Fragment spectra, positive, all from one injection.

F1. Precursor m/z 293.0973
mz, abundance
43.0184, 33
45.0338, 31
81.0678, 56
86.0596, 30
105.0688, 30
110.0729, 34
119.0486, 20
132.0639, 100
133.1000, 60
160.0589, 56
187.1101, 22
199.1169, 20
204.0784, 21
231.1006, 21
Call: Small ions: 119.0486 C8H7O+, 86.0596 C4H8NO+, 45.0338 C2H5O+.

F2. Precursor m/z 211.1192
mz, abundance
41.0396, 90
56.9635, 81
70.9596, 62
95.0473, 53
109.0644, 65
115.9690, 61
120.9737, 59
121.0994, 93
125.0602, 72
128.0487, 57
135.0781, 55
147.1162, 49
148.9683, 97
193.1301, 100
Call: Small ions: 147.1162 C11H15+.

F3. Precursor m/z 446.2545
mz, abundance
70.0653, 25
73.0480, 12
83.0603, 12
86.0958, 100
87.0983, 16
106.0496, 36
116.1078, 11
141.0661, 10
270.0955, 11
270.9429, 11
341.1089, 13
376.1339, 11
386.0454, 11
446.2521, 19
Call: Small ions: 141.0661 C6H9N2O2+, 106.0496 C3H8NO3+, 83.0603 C4H7N2+, 70.0653 C4H8N+.

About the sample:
Source: Homo sapiens
MS platform: 6545 Q-TOF LC/MS
Study: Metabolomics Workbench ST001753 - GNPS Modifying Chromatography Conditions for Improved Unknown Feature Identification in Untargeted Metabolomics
